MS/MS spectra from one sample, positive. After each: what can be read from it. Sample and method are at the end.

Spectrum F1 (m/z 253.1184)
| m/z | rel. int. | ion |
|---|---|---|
| 56.0500 | 6 | C3H6N+ |
| 100.0758 | 38 | C5H10NO+ |
| 136.0397 | 4 | C7H6NO2+ |
| 218.0813 | 39 | C12H12NO3+ (loss of H2O + NH3) |
| 219.0848 | 5 |  |
| 236.0918 | 100 | C12H14NO4+ (loss of NH3) |
| 237.0953 | 14 |  |
| 253.1183 | 13 | precursor |
ID: [M+H]+ of C12H16N2O4, probably 5-(5-aminopentanoylamino)-2-hydroxybenzoic acid, NCCCCC(=O)Nc1ccc(O)c(C(=O)O)c1. Likely class: Benzene and substituted derivatives. Retention time: 42 s.
Structure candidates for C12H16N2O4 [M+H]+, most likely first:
74% 5-(5-aminopentanoylamino)-2-hydroxybenzoic acid, NCCCCC(=O)Nc1ccc(O)c(C(=O)O)c1
26% not listed

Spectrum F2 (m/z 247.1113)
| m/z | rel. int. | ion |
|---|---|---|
| 56.0500 | 25 | C3H6N+ |
| 61.0111 | 6 | C2H5S+ |
| 70.0655 | 22 | C4H8N+ |
| 72.0811 | 5 | C4H10N+ |
| 86.0966 | 9 | C5H12N+ |
| 104.0530 | 70 | C4H10NS+ |
| 116.0708 | 100 | C5H10NO2+ |
| 117.0742 | 5 |  |
| 121.0651 | 6 | C8H9O+ |
| 132.1022 | 9 | C6H14NO2+ |
| 199.1084 | 8 | C9H15N2O3+ (loss of CH4S) |
| 224.9278 | 5 |  |
| 247.1109 | 18 | precursor |
ID: Likely Methionylproline, CSCCC(N)C(=O)N1CCCC1C(=O)O or a close isomer (C10H18N2O3S, [M+H]+). Likely class: Carboxylic acids and derivatives. Retention time: 45 s.
Structure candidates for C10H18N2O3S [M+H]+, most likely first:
74% Methionylproline, CSCCC(N)C(=O)N1CCCC1C(=O)O
26% not listed

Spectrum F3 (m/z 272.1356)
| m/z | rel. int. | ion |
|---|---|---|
| 61.0401 | 29 |  |
| 69.0451 | 5 | C3H5N2+ |
| 72.0811 | 12 | C4H10N+ |
| 74.0240 | 5 | C2H4NO2+ |
| 86.0965 | 7 | C5H12N+ |
| 100.0506 | 7 | C3H6N3O+ |
| 110.0351 | 4 | C4H4N3O+ |
| 129.1025 | 27 | C6H13N2O+ |
| 157.0974 | 7 | C7H13N2O2+ |
| 166.0977 | 36 | C8H12N3O+ |
| 184.1084 | 5 | C8H14N3O2+ (loss of C2H4N2O2) |
| 186.1243 | 5 | C8H16N3O2+ (loss of C2H2N2O2) |
| 212.1033 | 100 | C9H14N3O3+ (loss of CH4N2O) |
| 213.1071 | 9 |  |
| 229.1297 | 11 | C9H17N4O3+ (loss of HNCO) |
| 272.1362 | 15 | precursor |
ID: Likely formula C10H17N5O4 ([M+H]+, ion C10H18N5O4+). Likely class: Carboxylic acids and derivatives. Retention time: 46 s.

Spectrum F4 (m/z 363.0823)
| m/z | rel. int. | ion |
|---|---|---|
| 53.9356 | 4 |  |
| 63.0087 | 3 | CH3O3+ |
| 70.0654 | 6 | C4H8N+ |
| 72.0810 | 18 |  |
| 84.0809 | 11 |  |
| 86.0965 | 13 |  |
| 86.9596 | 4 |  |
| 116.0709 | 8 |  |
| 120.0811 | 7 | C8H10N+ |
| 127.0395 | 4 | C6H7O3+ |
| 136.0396 | 27 | C7H6NO2+ |
| 138.0555 | 5 | C7H8NO2+ |
| 146.0243 | 4 |  |
| 153.8464 | 4 |  |
| 154.0499 | 11 | C7H8NO3+ |
| 164.0342 | 41 | C8H6NO3+ |
| 171.0771 | 5 |  |
| 186.1239 | 23 |  |
| 191.0278 | 4 |  |
| 210.1495 | 4 |  |
| 214.1189 | 8 |  |
| 289.9055 | 4 |  |
| 299.6858 | 4 |  |
| 327.0623 | 11 | C16H11N2O6+ (loss of 2 H2O) |
| 345.0721 | 44 | C16H13N2O7+ (loss of H2O) |
| 363.0823 | 100 | precursor |
ID: Tentative composition C16H15N2O8+. Retention time: 56 s.

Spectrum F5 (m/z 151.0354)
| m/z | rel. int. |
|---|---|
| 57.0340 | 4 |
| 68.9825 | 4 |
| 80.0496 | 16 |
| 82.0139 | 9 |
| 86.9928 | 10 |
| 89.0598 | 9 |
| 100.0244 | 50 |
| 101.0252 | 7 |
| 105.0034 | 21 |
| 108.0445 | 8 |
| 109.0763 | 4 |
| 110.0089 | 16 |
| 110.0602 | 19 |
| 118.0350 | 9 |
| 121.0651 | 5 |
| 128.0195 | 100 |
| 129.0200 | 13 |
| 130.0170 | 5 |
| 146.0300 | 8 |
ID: Reads as magnesium adduct ion (MgC5H7N2O2+). A better scan would help confirm this. Retention time: 58 s.

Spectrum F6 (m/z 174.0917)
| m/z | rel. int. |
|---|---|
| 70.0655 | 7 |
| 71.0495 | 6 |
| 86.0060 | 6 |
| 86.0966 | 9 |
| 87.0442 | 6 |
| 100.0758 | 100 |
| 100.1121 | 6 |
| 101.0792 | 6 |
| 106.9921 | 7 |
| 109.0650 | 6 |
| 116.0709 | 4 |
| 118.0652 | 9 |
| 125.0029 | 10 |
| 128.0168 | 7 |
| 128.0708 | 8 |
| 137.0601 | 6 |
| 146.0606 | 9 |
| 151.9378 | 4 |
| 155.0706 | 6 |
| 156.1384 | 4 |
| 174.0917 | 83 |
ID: Formula candidates: C11H12NO+ 0.71. Assuming C11H12NO+: fragment formulas: 146.0606 C9H8NO+, 118.0652 C8H8N+, 109.0650 C7H9O+, 71.0495 C4H7O+, 70.0655 C4H8N+. Retention time: 60 s.

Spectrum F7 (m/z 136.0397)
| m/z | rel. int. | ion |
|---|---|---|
| 79.0544 | 4 |  |
| 80.0497 | 36 | C5H6N+ (loss of C2O2) |
| 81.0701 | 8 |  |
| 91.0543 | 24 |  |
| 95.0605 | 23 |  |
| 96.0444 | 8 |  |
| 108.0446 | 100 | C6H6NO+ (loss of CO) |
| 109.0479 | 8 |  |
| 109.0650 | 7 |  |
| 110.0603 | 4 |  |
| 121.0651 | 7 |  |
| 128.9511 | 6 |  |
| 136.0397 | 18 | precursor |
ID: [M+H-H2O]+ of C7H7NO3; best candidate, uncertain: 5-Aminosalicylic acid, Nc1ccc(O)c(C(=O)O)c1. Likely class: Benzene and substituted derivatives. Retention time: 61 s.
Structure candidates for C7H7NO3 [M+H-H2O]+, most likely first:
61% 5-Aminosalicylic acid, Nc1ccc(O)c(C(=O)O)c1
6% 3-Hydroxyanthranilic acid, Nc1c(O)cccc1C(=O)O
4% 3-aminosalicylic acid, Nc1cccc(C(=O)O)c1O
29% not listed

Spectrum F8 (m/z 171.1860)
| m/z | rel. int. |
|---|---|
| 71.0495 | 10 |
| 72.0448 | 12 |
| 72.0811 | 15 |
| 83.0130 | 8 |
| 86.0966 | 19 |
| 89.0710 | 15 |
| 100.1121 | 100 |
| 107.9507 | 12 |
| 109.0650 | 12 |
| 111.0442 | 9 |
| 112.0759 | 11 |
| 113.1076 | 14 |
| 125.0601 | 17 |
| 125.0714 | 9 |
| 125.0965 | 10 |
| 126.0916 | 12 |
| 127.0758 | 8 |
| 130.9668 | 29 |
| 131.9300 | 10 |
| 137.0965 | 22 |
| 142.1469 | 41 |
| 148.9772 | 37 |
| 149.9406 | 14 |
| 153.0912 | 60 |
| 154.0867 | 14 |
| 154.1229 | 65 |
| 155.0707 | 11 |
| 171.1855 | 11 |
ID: Likely formula C10H22N2 ([M+H]+, ion C10H23N2+). Some main peaks are unassigned, so the spectrum may be mixed. Retention time: 62 s.

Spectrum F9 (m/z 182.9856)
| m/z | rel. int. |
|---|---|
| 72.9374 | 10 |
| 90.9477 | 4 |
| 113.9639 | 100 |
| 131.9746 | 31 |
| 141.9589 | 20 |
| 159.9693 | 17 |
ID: Reads as inorganic or metal-containing ion. Retention time: 64 s.

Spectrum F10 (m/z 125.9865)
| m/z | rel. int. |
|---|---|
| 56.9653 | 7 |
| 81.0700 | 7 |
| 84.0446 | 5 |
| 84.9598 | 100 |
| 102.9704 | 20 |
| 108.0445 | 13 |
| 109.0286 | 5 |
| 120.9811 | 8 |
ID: Reads as calcium adduct ion (CaC3H4NO2+). Retention time: 65 s.

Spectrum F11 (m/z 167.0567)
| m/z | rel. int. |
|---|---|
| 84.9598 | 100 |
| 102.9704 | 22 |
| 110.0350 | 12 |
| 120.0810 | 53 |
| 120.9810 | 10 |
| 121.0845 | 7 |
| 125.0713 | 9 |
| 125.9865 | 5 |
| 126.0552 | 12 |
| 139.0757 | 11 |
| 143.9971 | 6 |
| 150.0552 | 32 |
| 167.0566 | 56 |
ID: Tentative composition C6H7N4O2+. Some main peaks are unassigned, so the spectrum may be mixed. Retention time: 66 s.

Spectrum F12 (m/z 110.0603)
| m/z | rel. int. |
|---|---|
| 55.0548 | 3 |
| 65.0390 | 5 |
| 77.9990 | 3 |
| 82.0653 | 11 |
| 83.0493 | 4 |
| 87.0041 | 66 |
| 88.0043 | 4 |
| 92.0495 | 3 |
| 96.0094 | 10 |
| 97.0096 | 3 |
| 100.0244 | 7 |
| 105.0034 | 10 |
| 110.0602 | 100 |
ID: Ion formula C6H8NO+; adduct and structure open. A better scan would help confirm this. Retention time: 67 s.

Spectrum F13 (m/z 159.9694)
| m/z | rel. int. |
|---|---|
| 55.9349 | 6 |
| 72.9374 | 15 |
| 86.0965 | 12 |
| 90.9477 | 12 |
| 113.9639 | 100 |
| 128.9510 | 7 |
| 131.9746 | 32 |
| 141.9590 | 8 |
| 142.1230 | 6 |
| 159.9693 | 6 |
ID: Reads as inorganic or metal-containing ion. Retention time: 72 s.

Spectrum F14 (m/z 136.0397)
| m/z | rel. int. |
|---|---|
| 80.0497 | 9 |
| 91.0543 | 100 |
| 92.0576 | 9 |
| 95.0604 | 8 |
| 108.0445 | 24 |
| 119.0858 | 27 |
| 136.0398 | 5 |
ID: Tentative composition C7H6NO2+. Possibly formed in the source. Some main peaks are unassigned, so the spectrum may be mixed. Retention time: 72 s.

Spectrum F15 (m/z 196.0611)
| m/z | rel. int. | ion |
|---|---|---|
| 89.0598 | 30 |  |
| 108.0445 | 12 | C6H6NO+ (loss of C3H4O3) |
| 110.0602 | 8 | C6H8NO+ (loss of C3H2O3) |
| 123.0442 | 7 | C7H7O2+ (loss of C2H3NO2) |
| 125.0601 | 8 | C7H9O2+ (loss of C2HNO2) |
| 133.0860 | 6 |  |
| 136.0397 | 79 | C7H6NO2+ (loss of C2H4O2) |
| 137.0432 | 8 |  |
| 137.0601 | 17 | C8H9O2+ (loss of CHNO2) |
| 149.9618 | 10 |  |
| 151.0393 | 10 | C8H7O3+ (loss of CH3NO) |
| 151.0756 | 8 |  |
| 151.0867 | 7 |  |
| 152.0707 | 9 | C8H10NO2+ (loss of CO2) |
| 153.0423 | 21 | C7H7NO3+• |
| 153.0547 | 12 | C8H9O3+ (loss of HNCO) |
| 153.1025 | 10 |  |
| 154.0501 | 45 | C7H8NO3+ (loss of C2H2O) |
| 172.9526 | 8 |  |
| 172.9777 | 10 |  |
| 177.0550 | 10 |  |
| 178.0502 | 100 | C9H8NO3+ (loss of H2O) |
| 178.0868 | 23 |  |
| 179.0455 | 8 |  |
| 179.0538 | 8 |  |
| 179.0817 | 9 |  |
| 179.1070 | 8 |  |
| 196.0611 | 78 | precursor |
ID: [M+H]+ of C9H9NO4, probably N-Acetyl Mesalazine, CC(=O)Nc1ccc(O)c(C(=O)O)c1. Likely class: Benzene and substituted derivatives. Retention time: 73 s.
Structure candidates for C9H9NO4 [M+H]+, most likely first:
87% N-Acetyl Mesalazine, CC(=O)Nc1ccc(O)c(C(=O)O)c1
13% not listed

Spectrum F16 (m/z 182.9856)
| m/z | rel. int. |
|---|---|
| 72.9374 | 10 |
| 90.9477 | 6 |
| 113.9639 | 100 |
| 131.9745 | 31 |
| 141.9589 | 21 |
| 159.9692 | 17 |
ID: Reads as inorganic or metal-containing ion. Retention time: 75 s.

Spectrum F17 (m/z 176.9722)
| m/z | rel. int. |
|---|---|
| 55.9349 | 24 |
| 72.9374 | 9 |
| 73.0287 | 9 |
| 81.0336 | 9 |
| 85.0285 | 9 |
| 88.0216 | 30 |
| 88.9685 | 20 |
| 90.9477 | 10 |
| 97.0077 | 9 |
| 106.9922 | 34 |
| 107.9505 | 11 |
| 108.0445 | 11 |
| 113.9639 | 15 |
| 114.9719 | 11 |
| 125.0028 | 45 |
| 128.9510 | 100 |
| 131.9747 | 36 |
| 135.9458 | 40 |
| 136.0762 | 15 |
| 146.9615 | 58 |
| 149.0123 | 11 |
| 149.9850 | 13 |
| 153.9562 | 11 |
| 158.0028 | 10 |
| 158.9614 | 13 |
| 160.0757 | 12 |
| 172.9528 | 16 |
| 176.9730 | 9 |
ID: Reads as inorganic or metal-containing ion. Retention time: 80 s.

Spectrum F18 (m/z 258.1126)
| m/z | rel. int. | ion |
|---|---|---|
| 54.0560 | 2 |  |
| 55.0548 | 2 | C4H7+ |
| 57.0703 | 2 | C4H9+ |
| 71.0494 | 2 | C4H7O+ |
| 81.0338 | 3 | C5H5O+ |
| 84.0810 | 2 | C5H10N+ |
| 86.0965 | 2 |  |
| 93.0701 | 2 | C7H9+ |
| 95.0492 | 2 | C6H7O+ |
| 108.0446 | 6 | C6H6NO+ |
| 114.1279 | 9 |  |
| 121.0647 | 2 | C8H9O+ |
| 123.0320 | 2 | C6H5NO2+• |
| 129.0547 | 3 | C6H9O3+ |
| 134.0604 | 2 | C8H8NO+ |
| 137.0602 | 11 | C8H9O2+ |
| 149.0598 | 2 | C9H9O2+ |
| 153.0547 | 3 | C8H9O3+ |
| 155.0812 | 2 |  |
| 167.0706 | 3 | C9H11O3+ (loss of C6H5N) |
| 168.1025 | 3 |  |
| 179.0702 | 2 | C10H11O3+ (loss of C5H5N) |
| 195.0659 | 4 |  |
| 213.0761 | 7 |  |
| 223.0599 | 3 |  |
| 241.0713 | 4 |  |
| 243.0890 | 6 | C14H13NO3+• |
| 258.1126 | 100 | precursor |
ID: Likely formula C15H15NO3 ([M+H]+, ion C15H16NO3+). Retention time: 81 s.

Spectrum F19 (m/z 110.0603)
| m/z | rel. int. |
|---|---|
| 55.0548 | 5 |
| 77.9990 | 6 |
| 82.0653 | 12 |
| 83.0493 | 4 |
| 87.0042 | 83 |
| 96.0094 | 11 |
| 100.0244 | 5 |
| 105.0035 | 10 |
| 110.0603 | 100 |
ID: Tentative composition C6H8NO+. A better scan would help confirm this. Retention time: 82 s.

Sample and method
Organism or sample type: Homo sapiens
Acquired on: Q Exactive
Preparation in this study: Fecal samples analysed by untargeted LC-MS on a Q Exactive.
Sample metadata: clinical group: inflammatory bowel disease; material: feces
Data set: IBD Stool Samples Metabolomics
Tags: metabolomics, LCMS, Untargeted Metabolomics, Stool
